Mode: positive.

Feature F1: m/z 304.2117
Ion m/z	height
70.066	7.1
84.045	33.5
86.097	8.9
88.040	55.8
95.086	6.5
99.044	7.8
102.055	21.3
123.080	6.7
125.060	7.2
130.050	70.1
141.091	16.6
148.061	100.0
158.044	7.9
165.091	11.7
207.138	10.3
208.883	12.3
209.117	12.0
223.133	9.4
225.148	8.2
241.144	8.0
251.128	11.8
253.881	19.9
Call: Ion C15H30NO5+, likely [M+H]+ of C15H29NO5; structure open. Eluted at 2.1 min.
Peaks: 241.144 C13H21O4+; 223.133 C13H19O3+; 209.117 C12H17O3+; 207.138 C13H19O2+; 165.091 C10H13O2+; 148.061 C5H10NO4+; 141.091 C8H13O2+; 130.050 C5H8NO3+; 125.060 C7H9O2+; 123.080 C8H11O+; 102.055 C4H8NO2+; 99.044 C5H7O2+; 95.086 C7H11+; 88.040 C3H6NO2+; 86.097 C5H12N+; 84.045 C4H6NO+; 70.066 C4H8N+

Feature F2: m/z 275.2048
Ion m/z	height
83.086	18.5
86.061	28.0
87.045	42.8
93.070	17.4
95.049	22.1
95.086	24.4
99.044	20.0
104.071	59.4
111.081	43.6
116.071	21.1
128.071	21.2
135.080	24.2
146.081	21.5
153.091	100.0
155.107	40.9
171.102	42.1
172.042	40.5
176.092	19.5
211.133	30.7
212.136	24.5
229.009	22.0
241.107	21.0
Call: Best ion formula, uncertain: C14H28NO4+. The selected precursor is its M+1 isotope peak. Eluted at 2.3 min.

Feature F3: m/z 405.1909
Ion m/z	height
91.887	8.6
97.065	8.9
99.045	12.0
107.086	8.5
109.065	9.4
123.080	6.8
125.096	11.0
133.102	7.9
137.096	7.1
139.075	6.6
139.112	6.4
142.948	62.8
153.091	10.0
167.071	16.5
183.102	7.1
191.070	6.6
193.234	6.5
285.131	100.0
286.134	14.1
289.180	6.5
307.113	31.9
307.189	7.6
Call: Best ion formula, uncertain: C22H29O7+. A better scan would help confirm this. Eluted at 2.9 min.

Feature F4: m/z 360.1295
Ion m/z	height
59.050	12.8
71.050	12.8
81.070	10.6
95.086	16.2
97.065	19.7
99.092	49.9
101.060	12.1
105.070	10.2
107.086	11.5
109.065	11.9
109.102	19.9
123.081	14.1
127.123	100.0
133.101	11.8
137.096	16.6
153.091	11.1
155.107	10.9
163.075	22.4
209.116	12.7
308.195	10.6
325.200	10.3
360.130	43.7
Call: Ion C19H23ClN3S+, likely [M+H]+ of C19H22ClN3S; structure open. Likely class: Benzothiazines. A better scan would help confirm this. Eluted at 3.5 min.
Peaks: 360.130 C19H23ClN3S+ (precursor); 133.101 C10H13+; 127.123 C7H15N2+; 109.102 C8H13+; 107.086 C8H11+; 105.070 C8H9+; 99.092 C5H11N2+; 95.086 C7H11+; 81.070 C6H9+
Structure candidates for C19H22ClN3S [M+H]+, most likely first: 39% 2-chloro-10-(3-piperazin-1-ylpropyl)phenothiazine, Clc1ccc2c(c1)N(CCCN1CCNCC1)c1ccccc1S2; 4% Clc1cccc2c1Sc1ccccc1N2CCCN1CCNCC1 (in silico); 57% not listed

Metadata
Organism or sample type: Homo sapiens
Mass spectrometer: Q Exactive
Study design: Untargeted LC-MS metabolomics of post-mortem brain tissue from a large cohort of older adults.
Material: brain tissue
Title: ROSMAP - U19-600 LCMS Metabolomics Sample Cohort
Tags: brain
